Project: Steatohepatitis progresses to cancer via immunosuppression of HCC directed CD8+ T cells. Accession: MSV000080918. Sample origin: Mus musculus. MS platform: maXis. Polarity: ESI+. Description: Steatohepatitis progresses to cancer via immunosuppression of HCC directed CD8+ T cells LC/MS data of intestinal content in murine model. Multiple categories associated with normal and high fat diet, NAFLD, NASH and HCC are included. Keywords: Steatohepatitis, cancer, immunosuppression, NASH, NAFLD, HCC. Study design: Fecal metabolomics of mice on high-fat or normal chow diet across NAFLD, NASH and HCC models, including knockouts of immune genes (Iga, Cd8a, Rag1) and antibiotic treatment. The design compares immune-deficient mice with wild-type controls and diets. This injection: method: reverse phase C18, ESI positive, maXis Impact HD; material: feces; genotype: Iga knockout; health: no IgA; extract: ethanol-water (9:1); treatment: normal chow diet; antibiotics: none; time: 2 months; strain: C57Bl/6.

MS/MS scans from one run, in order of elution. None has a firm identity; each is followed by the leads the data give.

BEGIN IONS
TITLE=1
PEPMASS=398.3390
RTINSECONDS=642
79.054 250 C6H7+
86.097 221 C5H12N+
88.113 999 C5H14N+
119.086 224 C9H11+
131.085 384 C10H11+
133.101 242 C10H13+
145.108 270
173.130 227
378.287 337
398.339 927 precursor
END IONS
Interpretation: Ion formula probably C27H44NO+.

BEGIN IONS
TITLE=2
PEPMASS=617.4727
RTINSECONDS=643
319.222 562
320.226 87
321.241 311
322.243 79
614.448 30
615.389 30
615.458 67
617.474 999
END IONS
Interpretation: Ion C36H66NaO6+, likely [M+Na]+ of C36H66O6; structure open.

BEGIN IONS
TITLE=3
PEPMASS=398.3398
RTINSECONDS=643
81.071 206 C6H9+
88.112 584 C5H14N+
91.054 257 C7H7+
95.086 215 C7H11+
107.087 254
129.072 217
131.085 231 C10H11+
170.154 215 C10H20NO+
236.198 220 C15H26NO+
398.338 999 precursor
END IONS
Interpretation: Tentatively amylamine-C22:6, CCC=CCC=CCC=CCC=CCC=CCC=CCCC(=O)NCCCCC or a related isomer (C27H43NO, [M+H]+).
Structure candidates for C27H43NO [M+H]+, most likely first: amylamine-C22:6, CCC=CCC=CCC=CCC=CCC=CCC=CCCC(=O)NCCCCC, p=0.14 | other, p=0.86

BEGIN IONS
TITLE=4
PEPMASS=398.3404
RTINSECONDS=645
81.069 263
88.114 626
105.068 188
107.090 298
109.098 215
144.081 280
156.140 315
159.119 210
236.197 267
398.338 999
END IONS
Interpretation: Ion formula probably C27H44NO+. This scan alone may not settle the call. Some main peaks are unassigned, so the spectrum may be mixed.

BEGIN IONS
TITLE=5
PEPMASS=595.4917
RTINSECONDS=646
109.100 91 C8H13+
135.115 110 C10H15+
161.131 96 C12H17+
261.222 195 C18H29O+
279.230 999 C18H31O2+
280.231 139
281.246 248 C18H33O2+
297.241 581 C18H33O3+
299.255 94 C18H35O3+
593.478 180
END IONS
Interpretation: Ion C36H67O6+, likely [M+H]+ of C36H66O6; structure open.
Structure candidates for C36H66O6 [M+H]+, most likely first: CCCCCCC(O)CC1OC1CCCCCCCC(=O)OC(CC=CCCCCCCCC(=O)O)CCCCCC, p=0.07 | other, p=0.93

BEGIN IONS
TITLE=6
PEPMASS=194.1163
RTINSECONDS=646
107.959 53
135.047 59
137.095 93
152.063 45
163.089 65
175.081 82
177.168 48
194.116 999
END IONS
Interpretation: Ion formula probably C11H16NO2+.

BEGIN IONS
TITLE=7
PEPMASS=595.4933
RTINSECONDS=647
137.131 140 C10H17+
165.128 152 C11H17O+
183.133 157
261.220 289 C18H29O+
279.232 999 C18H31O2+
280.234 231
281.241 209
297.239 384 C18H33O3+
299.256 150 C18H35O3+
593.481 395
END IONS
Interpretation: Ion C36H67O6+, likely [M+H]+ of C36H66O6; structure open.
Structure candidates for C36H66O6 [M+H]+, most likely first: CCCCCCC(O)CC1OC1CCCCCCCC(=O)OC(CC=CCCCCCCCC(=O)O)CCCCCC, p=0.07 | other, p=0.93

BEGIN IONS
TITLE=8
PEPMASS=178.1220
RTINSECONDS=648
119.047 145 C8H7O+
120.050 66
162.055 75
178.123 999 precursor
END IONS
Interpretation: Ion formula probably C11H16NO+.

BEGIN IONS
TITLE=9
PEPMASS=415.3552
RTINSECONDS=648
123.081 47 C8H11O+
137.056 51
141.144 60
149.128 62
151.076 999 C9H11O2+
161.067 55
163.072 58
191.104 124 C12H15O2+
356.279 55
413.333 108
END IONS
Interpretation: Ion formula probably C28H47O2+.
Structure candidates for C28H46O2 [M+H]+, most likely first: CC(C)=CCCC(C)CCCC(C)CCCC1(C)CCc2cc(O)c(C)c(C)c2O1, p=0.14 | CC(=CCCC1(C)CCc2cc(O)c(C)c(C)c2O1)CCCC(C)CCCC(C)C, p=0.10 | CC(=CCCC(C)CCCC1(C)CCc2cc(O)c(C)c(C)c2O1)CCCC(C)C, p=0.09 | CC(=CCCC(C)CCCC1(C)CCc2c(C)c(O)cc(C)c2O1)CCCC(C)C, p=0.05 | CC(C)=CCCC(C)CCCC(C)CCCC1(C)CCc2c(C)c(O)cc(C)c2O1, p=0.04 | other, p=0.58

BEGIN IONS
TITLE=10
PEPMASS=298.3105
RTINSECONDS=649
97.102 30 C7H13+
187.969 39
256.263 707 C16H34NO+
257.266 72
279.235 67
298.308 999 precursor
END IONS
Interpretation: Ion C19H40NO+, likely [M+H]+ of C19H39NO; structure open. This scan alone may not settle the call.
Structure candidates for C19H39NO [M+H]+, most likely first: Palmitoylisopropylamide, CCCCCCCCCCCCCCCC(=O)NC(C)C, p=0.30 | Hexadecanoic acid propylamide, CCCCCCCCCCCCCCCC(=O)NCCC, p=0.03 | other, p=0.67

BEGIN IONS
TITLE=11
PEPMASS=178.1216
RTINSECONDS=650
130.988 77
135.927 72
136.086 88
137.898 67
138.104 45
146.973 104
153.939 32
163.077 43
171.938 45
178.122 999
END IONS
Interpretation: Ion formula probably C11H16NO+.

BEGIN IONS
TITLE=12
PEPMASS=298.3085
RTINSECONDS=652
256.262 939 C16H34NO+
257.265 71
298.309 999 precursor
END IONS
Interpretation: Ion C19H40NO+, likely [M+H]+ of C19H39NO; structure open. This scan alone may not settle the call.
Structure candidates for C19H39NO [M+H]+, most likely first: Palmitoylisopropylamide, CCCCCCCCCCCCCCCC(=O)NC(C)C, p=0.30 | Hexadecanoic acid propylamide, CCCCCCCCCCCCCCCC(=O)NCCC, p=0.03 | other, p=0.67

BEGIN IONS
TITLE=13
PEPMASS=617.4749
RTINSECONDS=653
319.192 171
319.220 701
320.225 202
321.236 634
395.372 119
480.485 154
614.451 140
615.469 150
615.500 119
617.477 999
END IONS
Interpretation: Ion formula probably C36H66NaO6+. This scan alone may not settle the call.

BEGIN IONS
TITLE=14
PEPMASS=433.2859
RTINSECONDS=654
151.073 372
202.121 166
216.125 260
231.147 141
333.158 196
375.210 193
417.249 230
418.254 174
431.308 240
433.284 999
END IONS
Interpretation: Ion formula probably C28H37N2O2+. This scan alone may not settle the call.

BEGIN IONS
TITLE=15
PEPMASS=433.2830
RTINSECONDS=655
151.076 84 C9H11O2+
188.099 84
203.120 68
216.135 265 C14H18NO+
361.189 67 C23H25N2O2+
375.204 154 C24H27N2O2+
376.202 63
417.251 109 C27H33N2O2+
431.310 155
433.283 999 precursor
END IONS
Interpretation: Ion formula probably C28H37N2O2+. This scan alone may not settle the call.
Structure candidates for C28H36N2O2 [M+H]+, most likely first: CCOc1ccc2c(c1)C(C)=CC(C)(C)N2c1cc(OCC)cc2c1NC(C)(C)C=C2C, p=0.31 | other, p=0.69

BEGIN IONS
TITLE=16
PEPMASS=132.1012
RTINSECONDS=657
86.097 713 C5H12N+
87.098 30
100.012 76
115.962 61
117.959 39
122.024 35
132.102 999 precursor
END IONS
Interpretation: Tentatively Leucine, CC(C)CC(N)C(=O)O or a related isomer (C6H13NO2, [M+H]+).
Structure candidates for C6H13NO2 [M+H]+, most likely first: Leucine, CC(C)CC(N)C(=O)O, p=0.51 | Isoleucine, CCC(C)C(N)C(=O)O, p=0.07 | other, p=0.42

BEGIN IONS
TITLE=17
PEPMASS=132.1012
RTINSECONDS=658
86.096 999 C5H12N+
111.022 51
121.024 56
132.101 559 precursor
END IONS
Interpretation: Ion C6H14NO2+, likely [M+H]+ of C6H13NO2; structure open. This scan alone may not settle the call.
Structure candidates for C6H13NO2 [M+H]+, most likely first: Leucine, CC(C)CC(N)C(=O)O, p=0.47 | Isoleucine, CCC(C)C(N)C(=O)O, p=0.06 | other, p=0.47

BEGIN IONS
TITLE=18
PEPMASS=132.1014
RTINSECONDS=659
86.096 794 C5H12N+
97.010 55
102.012 37
111.022 113
112.016 59
112.049 37
121.965 48
132.102 999 precursor
END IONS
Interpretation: Tentatively Leucine, CC(C)CC(N)C(=O)O or a related isomer (C6H13NO2, [M+H]+). This scan alone may not settle the call.
Structure candidates for C6H13NO2 [M+H]+, most likely first: Leucine, CC(C)CC(N)C(=O)O, p=0.58 | Isoleucine, CCC(C)C(N)C(=O)O, p=0.08 | other, p=0.34

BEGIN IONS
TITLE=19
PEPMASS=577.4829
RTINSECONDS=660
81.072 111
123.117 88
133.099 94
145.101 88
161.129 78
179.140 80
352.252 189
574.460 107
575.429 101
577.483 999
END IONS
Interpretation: Ion formula probably C36H65O5+. This scan alone may not settle the call.

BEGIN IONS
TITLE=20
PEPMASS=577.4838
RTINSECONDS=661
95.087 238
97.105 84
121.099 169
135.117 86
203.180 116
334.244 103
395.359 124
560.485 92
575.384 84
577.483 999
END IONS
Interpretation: Ion formula probably C36H65O5+. This scan alone may not settle the call.

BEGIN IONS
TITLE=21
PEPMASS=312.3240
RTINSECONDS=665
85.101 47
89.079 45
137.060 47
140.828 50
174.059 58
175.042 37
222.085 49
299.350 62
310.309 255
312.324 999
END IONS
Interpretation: Ion formula probably C20H42NO+.

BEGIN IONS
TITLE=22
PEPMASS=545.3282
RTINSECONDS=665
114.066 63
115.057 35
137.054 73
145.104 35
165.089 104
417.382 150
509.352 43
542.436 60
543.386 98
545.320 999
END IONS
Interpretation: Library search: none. No confident formula. Neutral losses: HCl to 509.352.

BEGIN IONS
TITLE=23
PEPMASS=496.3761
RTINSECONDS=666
215.130 143
228.137 211 C15H18NO+
272.197 137 C18H26NO+
300.231 927 C20H30NO+
301.239 185
343.204 143
372.252 189 C23H34NO3+
494.364 250
494.563 277
496.379 999 precursor
END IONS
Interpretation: Composition C32H50NO3+; not identified further. This scan alone may not settle the call.

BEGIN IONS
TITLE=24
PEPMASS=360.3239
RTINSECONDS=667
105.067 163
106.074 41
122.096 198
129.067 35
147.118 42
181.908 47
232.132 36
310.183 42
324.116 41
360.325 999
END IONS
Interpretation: Ion C24H42NO+, likely [M+H]+ of C24H41NO; structure open.

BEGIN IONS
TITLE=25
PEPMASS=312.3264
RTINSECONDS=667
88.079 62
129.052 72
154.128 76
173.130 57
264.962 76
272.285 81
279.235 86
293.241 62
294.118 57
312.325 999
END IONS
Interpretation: Ion formula probably C20H42NO+. This scan alone may not settle the call.

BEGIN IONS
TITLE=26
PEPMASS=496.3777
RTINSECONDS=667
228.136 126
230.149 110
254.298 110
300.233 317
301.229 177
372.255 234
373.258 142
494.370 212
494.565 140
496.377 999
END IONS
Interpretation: Ion formula probably C32H50NO3+. This scan alone may not settle the call.

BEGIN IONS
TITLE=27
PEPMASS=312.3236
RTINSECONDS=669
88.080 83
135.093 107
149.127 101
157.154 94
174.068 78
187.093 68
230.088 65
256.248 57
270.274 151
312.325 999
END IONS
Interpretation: Composition C20H42NO+; not identified further. This scan alone may not settle the call.

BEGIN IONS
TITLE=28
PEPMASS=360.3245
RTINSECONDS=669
105.070 235 C8H9+
122.096 91 C8H12N+
267.117 29
268.106 30
298.266 36
337.195 33
339.252 34
341.181 41
358.169 31
360.324 999 precursor
END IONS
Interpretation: Tentatively C16 0 N-Acyl 2-phenylethylamine, CCCCCCCCCCCCCCCC(=O)NCCc1ccccc1 or a related isomer (C24H41NO, [M+H]+).
Structure candidates for C24H41NO [M+H]+, most likely first: C16 0 N-Acyl 2-phenylethylamine, CCCCCCCCCCCCCCCC(=O)NCCc1ccccc1, p=0.43 | N-[(4-methylphenyl)methyl]hexadecanamide, CCCCCCCCCCCCCCCC(=O)NCc1ccc(C)cc1, p=0.09 | other, p=0.48

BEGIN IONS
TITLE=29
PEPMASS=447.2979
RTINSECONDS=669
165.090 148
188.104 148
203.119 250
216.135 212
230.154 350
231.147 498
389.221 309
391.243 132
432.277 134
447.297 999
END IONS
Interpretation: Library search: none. Tentative formulas, best first: C21H43N4O4S+, score 0.18.

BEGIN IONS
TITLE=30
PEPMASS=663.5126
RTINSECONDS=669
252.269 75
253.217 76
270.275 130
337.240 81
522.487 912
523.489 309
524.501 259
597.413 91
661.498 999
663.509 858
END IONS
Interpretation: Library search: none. Tentative formulas, best first: C35H71N2O9+, score 0.23.

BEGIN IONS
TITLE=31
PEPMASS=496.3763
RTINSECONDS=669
215.130 177
228.140 87
300.231 132 C20H30NO+
354.201 74 C22H28NO3+
372.250 553 C23H34NO3+
373.264 98
452.317 82 C29H42NO3+
494.378 101
494.570 111
496.373 999 precursor
END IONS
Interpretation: Ion formula probably C32H50NO3+. This scan alone may not settle the call.

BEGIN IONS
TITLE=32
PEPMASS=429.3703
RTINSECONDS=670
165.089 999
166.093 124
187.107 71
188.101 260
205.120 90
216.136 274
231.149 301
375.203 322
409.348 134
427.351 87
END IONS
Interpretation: Ion formula probably C29H49O2+. Some main peaks are unassigned, so the spectrum may be mixed.

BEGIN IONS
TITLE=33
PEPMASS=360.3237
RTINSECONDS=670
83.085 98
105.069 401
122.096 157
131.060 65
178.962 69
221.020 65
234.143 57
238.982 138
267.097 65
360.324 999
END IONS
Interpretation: Ion C24H42NO+, likely [M+H]+ of C24H41NO; structure open.

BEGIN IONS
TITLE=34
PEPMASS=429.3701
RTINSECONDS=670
165.089 999 C10H13O2+
166.094 126
188.102 115
205.120 70 C13H17O2+
216.136 169
231.150 123
375.206 145
409.350 79
416.254 91
429.372 62 precursor
END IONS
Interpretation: Ion formula probably C29H49O2+.
